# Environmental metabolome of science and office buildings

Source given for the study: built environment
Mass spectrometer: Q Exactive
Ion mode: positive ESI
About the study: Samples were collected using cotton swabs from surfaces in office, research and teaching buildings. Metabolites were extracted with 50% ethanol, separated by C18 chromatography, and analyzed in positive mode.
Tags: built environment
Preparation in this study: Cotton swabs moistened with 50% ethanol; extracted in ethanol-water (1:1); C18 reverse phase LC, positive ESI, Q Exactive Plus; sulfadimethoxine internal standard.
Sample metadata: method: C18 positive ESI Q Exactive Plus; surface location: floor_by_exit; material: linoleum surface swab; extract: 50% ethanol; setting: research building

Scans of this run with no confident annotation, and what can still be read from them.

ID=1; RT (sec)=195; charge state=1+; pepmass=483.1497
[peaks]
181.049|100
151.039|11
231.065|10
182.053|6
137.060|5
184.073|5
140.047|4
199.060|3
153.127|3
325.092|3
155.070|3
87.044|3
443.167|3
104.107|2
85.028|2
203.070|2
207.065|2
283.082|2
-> Tentatively COc1cc(OC2OC(COC(=O)c3cc(OC)c(O)c(OC)c3)C(O)C(O)C2O)ccc1O or a related isomer (C22H26O12, [M+H]+). Likely class: Tannins. Estimated probability 0.51.
Candidates for C22H26O12 [M+H]+, with the chance of each: COc1cc(OC2OC(COC(=O)c3cc(OC)c(O)c(OC)c3)C(O)C(O)C2O)ccc1O (0.16); 4-Hydroxy-2-methoxyphenol 1-O-(6-O-syringoyl)glucoside, COc1cc(O)ccc1OC1OC(COC(=O)c2cc(OC)c(O)c(OC)c2)C(O)C(O)C1O (0.04); none of these (0.80)

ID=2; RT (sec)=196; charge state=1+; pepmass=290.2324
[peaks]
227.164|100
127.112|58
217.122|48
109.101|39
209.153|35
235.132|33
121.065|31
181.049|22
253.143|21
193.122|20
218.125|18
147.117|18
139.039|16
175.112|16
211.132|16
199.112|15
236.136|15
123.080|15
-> Likely formula C15H28O4 ([M+NH4]+, ion C15H32NO4+). Estimated probability 0.77.

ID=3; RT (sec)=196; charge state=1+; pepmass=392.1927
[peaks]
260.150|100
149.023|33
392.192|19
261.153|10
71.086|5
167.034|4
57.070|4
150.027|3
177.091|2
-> Likely magnesium adduct ion: MgC16H33N2O5Cl+. Estimated probability 0.54.

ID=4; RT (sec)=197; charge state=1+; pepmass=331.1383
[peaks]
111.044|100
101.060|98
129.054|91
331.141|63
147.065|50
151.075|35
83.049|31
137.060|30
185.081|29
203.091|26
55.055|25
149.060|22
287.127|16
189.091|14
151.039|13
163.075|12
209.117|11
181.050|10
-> Neutral losses: C6H10O4 to 185.081, C6H12O6 to 151.075. Small ions: 147.065 C6H11O4+, 129.054 C6H9O3+, 111.044 C6H7O2+, 101.060 C5H9O2+, 83.049 C5H7O+, 55.055 C4H7+. Tentative formulas, best first: C15H23O8+ (score 0.84, explains 87%). If right, neutral C15H22O8, [M+H]+.

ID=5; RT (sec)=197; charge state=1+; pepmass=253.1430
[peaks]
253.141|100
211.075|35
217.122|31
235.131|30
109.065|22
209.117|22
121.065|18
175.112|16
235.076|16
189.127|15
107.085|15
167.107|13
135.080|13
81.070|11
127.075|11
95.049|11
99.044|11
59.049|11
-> Neutral losses: H2O to 235.131, 2 H2O to 217.122, CH2O2 + H2O to 189.127, C6H10O4 to 107.085. Small ions: 135.080 C9H11O+, 127.075 C7H11O2+, 121.065 C8H9O+, 109.065 C7H9O+, 107.085 C8H11+, 99.044 C5H7O2+, 95.049 C6H7O+, 81.070 C6H9+.

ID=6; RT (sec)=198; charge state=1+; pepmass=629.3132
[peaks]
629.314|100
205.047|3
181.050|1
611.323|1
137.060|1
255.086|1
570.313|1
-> [M+K]+ of C26H54O14, probably HO-PEG13-OH, OCCOCCOCCOCCOCCOCCOCCOCCOCCOCCOCCOCCOCCO. This ion alone may not settle the call. Estimated probability 0.80.

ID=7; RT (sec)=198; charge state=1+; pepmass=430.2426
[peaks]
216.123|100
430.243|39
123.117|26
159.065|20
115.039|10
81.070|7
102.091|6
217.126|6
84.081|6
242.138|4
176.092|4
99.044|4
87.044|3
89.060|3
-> [M+H]+ of C21H35NO8, probably COC(=O)CCC(=O)OCCN1C(C)(C)CC(OC(=O)CCC(=O)OC)CC1(C)C. Likely class: Carboxylic acids and derivatives. Estimated probability 0.78.
Candidates for C21H35NO8 [M+H]+, with the chance of each: COC(=O)CCC(=O)OCCN1C(C)(C)CC(OC(=O)CCC(=O)OC)CC1(C)C (0.78); none of these (0.22)

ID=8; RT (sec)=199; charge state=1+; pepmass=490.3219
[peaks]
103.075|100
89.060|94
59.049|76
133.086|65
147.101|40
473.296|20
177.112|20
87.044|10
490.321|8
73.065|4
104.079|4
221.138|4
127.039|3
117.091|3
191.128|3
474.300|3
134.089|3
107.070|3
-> Neutral losses: NH3 to 473.296. [M+NH4]+ of C21H44O11, probably COCCOCCOCCOCCOCCOCCOCCOCCOCCOCCO. Likely class: Organooxygen compounds. Estimated probability 0.73.
Candidates for C21H44O11 [M+NH4]+, with the chance of each: COCCOCCOCCOCCOCCOCCOCCOCCOCCOCCO (0.73); none of these (0.27)

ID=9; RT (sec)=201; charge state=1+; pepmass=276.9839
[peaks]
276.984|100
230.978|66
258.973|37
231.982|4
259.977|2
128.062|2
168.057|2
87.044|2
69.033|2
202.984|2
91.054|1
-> Likely inorganic or metal-containing ion. Estimated probability 0.80.

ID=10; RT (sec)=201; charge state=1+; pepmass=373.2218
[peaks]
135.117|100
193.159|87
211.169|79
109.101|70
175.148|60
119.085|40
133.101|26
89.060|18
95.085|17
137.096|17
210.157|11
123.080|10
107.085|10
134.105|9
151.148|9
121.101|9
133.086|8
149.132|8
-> Neutral losses: C6H10O5 to 211.169, C6H12O6 to 193.159. Likely formula C19H32O7 ([M+H]+, ion C19H33O7+). Likely class: Fatty Acyls. Estimated probability 0.98.
Candidates for C19H32O7 [M+H]+, with the chance of each: CC1=CC(=O)CC(C)(C)C1CCC(C)OC1OC(CO)C(O)C(O)C1O (0.12); none of these (0.88)

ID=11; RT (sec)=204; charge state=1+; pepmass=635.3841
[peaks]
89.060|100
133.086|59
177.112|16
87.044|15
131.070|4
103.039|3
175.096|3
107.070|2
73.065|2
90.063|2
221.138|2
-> [M+H]+ of C28H58O15, probably HO-PEG14-OH, OCCOCCOCCOCCOCCOCCOCCOCCOCCOCCOCCOCCOCCOCCO. Likely class: Organooxygen compounds. Estimated probability 0.83.
Candidates for C28H58O15 [M+H]+, with the chance of each: HO-PEG14-OH, OCCOCCOCCOCCOCCOCCOCCOCCOCCOCCOCCOCCOCCOCCO (0.83); none of these (0.17)

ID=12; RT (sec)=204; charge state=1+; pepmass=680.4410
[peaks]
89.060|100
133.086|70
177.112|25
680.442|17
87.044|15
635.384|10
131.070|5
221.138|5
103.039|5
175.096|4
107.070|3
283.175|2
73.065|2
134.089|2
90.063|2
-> Neutral losses: C2H7N to 635.384. Likely formula C30H62O15 ([M+NH4]+, ion C30H66NO15+). Likely class: Organooxygen compounds. Estimated probability 0.87.
Candidates for C30H62O15 [M+NH4]+, with the chance of each: CCOCCOCCOCCOCCOCCOCCOCCOCCOCCOCCOCCOCCOCCOCCO (0.43); OCCOCCOCCOCCOCCOCCOCCCCOCCOCCOCCOCCOCCOCCOCCO (0.17); none of these (0.40)

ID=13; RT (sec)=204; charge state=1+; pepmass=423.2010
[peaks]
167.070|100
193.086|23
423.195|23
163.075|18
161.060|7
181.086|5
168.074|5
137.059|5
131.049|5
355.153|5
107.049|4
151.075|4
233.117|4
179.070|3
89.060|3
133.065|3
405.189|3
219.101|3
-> Tentatively 5,5'-Dimethoxysecoisolariciresinol, COc1cc(CC(CO)C(CO)Cc2cc(OC)c(O)c(OC)c2)cc(OC)c1O (C22H30O8, [M+H]+). Estimated probability 0.56.
Candidates for C22H30O8 [M+H]+, with the chance of each: 5,5'-Dimethoxysecoisolariciresinol, COc1cc(CC(CO)C(CO)Cc2cc(OC)c(O)c(OC)c2)cc(OC)c1O (0.56); COc1cc(CC(O)C(O)CC(O)CCc2cc(OC)c(O)c(OC)c2)ccc1O (0.04); none of these (0.40)

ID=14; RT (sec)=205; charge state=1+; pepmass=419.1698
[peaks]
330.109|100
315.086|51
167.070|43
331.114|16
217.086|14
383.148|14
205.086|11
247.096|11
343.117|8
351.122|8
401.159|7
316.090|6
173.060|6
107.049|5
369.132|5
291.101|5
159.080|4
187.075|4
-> Neutral losses: 2 H2O to 383.148. Likely syringaresinol, COc1cc(C2OCC3C(c4cc(OC)c(O)c(OC)c4)OCC23)cc(OC)c1O or a close isomer (C22H26O8, [M+H]+). Estimated probability 0.80.
Candidates for C22H26O8 [M+H]+, with the chance of each: syringaresinol, COc1cc(C2OCC3C(c4cc(OC)c(O)c(OC)c4)OCC23)cc(OC)c1O (0.43); none of these (0.57)

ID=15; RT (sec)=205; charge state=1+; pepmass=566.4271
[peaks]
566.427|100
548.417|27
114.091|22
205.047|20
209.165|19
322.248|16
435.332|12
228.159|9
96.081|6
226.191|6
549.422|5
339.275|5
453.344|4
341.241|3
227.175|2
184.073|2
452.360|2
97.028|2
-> Neutral losses: H2O to 548.417. Tentatively O=C1CCCCCNC(=O)CCCCCNC(=O)CCCCCNC(=O)CCCCCNC(=O)CCCCCN1 (C30H55N5O5, [M+H]+). Estimated probability 0.57.
Candidates for C30H55N5O5 [M+H]+, with the chance of each: O=C1CCCCCNC(=O)CCCCCNC(=O)CCCCCNC(=O)CCCCCNC(=O)CCCCCN1 (0.57); none of these (0.43)

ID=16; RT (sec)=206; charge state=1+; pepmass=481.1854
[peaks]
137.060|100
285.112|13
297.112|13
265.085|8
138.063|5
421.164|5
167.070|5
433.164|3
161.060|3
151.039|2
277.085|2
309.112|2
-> Ion formula probably C27H29O8+. Estimated probability 0.86.

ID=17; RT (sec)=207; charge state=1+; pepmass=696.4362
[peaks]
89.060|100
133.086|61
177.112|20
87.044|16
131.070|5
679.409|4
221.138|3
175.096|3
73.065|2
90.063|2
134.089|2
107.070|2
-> [M+NH4]+ of C30H62O16, probably HO-PEG15-OH, OCCOCCOCCOCCOCCOCCOCCOCCOCCOCCOCCOCCOCCOCCOCCO. Likely class: Organooxygen compounds. Estimated probability 0.89.
Candidates for C30H62O16 [M+NH4]+, with the chance of each: HO-PEG15-OH, OCCOCCOCCOCCOCCOCCOCCOCCOCCOCCOCCOCCOCCOCCOCCO (0.89); none of these (0.11)

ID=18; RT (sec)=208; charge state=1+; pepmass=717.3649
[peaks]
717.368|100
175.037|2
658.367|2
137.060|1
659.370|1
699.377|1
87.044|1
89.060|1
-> [M+K]+ of C30H62O16, probably HO-PEG15-OH, OCCOCCOCCOCCOCCOCCOCCOCCOCCOCCOCCOCCOCCOCCOCCO. This ion alone may not settle the call. Estimated probability 0.70.

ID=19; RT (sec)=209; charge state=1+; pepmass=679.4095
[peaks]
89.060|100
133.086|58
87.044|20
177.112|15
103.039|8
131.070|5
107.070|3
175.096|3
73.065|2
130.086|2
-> [M+H]+ of C30H62O16, probably HO-PEG15-OH, OCCOCCOCCOCCOCCOCCOCCOCCOCCOCCOCCOCCOCCOCCOCCO. Likely class: Organooxygen compounds. Estimated probability 0.86.
Candidates for C30H62O16 [M+H]+, with the chance of each: HO-PEG15-OH, OCCOCCOCCOCCOCCOCCOCCOCCOCCOCCOCCOCCOCCOCCOCCO (0.86); none of these (0.14)

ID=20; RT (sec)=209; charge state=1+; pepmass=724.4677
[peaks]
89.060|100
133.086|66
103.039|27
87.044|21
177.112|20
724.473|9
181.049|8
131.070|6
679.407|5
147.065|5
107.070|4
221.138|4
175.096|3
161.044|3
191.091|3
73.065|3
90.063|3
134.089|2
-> Ion formula probably C32H70NO16+. Estimated probability 0.59.
Candidates for C32H66O16 [M+NH4]+, with the chance of each: OCCOCCOCCOCCOCCOCCOCCOCCCCOCCOCCOCCOCCOCCOCCOCCO (in silico) (0.11); CCOCCOCCOCCOCCOCCOCCOCCOCCOCCOCCOCCOCCOCCOCCOCCO (0.04); none of these (0.85)

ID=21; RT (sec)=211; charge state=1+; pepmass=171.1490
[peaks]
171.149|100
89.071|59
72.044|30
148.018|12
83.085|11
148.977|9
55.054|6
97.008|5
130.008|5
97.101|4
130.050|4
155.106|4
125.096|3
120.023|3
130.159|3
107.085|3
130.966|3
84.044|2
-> Likely formula C9H18N2O ([M+H]+, ion C9H19N2O+). Estimated probability 0.89.
Candidates for C9H18N2O [M+H]+, with the chance of each: 3-Cyclohexyl-1,1-dimethylurea, CN(C)C(=O)NC1CCCCC1 (0.48); none of these (0.52)

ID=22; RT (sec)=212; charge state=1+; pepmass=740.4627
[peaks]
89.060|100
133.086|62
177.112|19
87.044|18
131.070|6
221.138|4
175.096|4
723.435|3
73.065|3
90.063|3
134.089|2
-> [M+NH4]+ of C32H66O17, probably HO-PEG16-OH, OCCOCCOCCOCCOCCOCCOCCOCCOCCOCCOCCOCCOCCOCCOCCOCCO. Likely class: Organooxygen compounds. Estimated probability 0.84.
Candidates for C32H66O17 [M+NH4]+, with the chance of each: HO-PEG16-OH, OCCOCCOCCOCCOCCOCCOCCOCCOCCOCCOCCOCCOCCOCCOCCOCCO (0.84); none of these (0.16)

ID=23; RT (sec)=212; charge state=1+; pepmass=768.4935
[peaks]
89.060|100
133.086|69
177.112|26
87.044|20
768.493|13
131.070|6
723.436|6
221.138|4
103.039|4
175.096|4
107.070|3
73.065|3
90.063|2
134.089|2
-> Likely formula C34H70O17 ([M+NH4]+, ion C34H74NO17+). Likely class: Organooxygen compounds. Estimated probability 0.90.
Candidates for C34H70O17 [M+NH4]+, with the chance of each: CCC(CO)(COCCOCCOCCOCCOCCOCCOCCO)COCCOCCOCCOCCOCCOCCOCCO (in silico) (0.07); CCC(COCCOCCOCCOCCO)(COCCOCCOCCOCCOCCO)COCCOCCOCCOCCOCCO (in silico) (0.04); none of these (0.89)

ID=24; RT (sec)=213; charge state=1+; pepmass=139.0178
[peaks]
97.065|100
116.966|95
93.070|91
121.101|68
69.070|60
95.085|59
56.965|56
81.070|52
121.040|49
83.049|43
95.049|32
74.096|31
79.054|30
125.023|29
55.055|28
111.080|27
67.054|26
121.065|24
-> Small ions: 55.055 C4H7+.

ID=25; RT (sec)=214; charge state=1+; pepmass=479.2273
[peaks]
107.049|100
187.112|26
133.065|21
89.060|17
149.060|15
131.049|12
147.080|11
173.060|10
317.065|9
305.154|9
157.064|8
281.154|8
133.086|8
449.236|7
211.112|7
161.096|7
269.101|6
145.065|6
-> Tentatively OCC1OC(OC(CCc2ccc(O)cc2)CC(O)CCc2ccc(O)cc2)C(O)C(O)C1O or a related isomer (C25H34O9, [M+H]+). Estimated probability 0.55.
Candidates for C25H34O9 [M+H]+, with the chance of each: OCC1OC(OC(CCc2ccc(O)cc2)CC(O)CCc2ccc(O)cc2)C(O)C(O)C1O (0.55); OCC1OC(OC(CCCCc2ccc(O)c(O)c2)CCc2ccc(O)cc2)C(O)C(O)C1O (0.05); none of these (0.40)
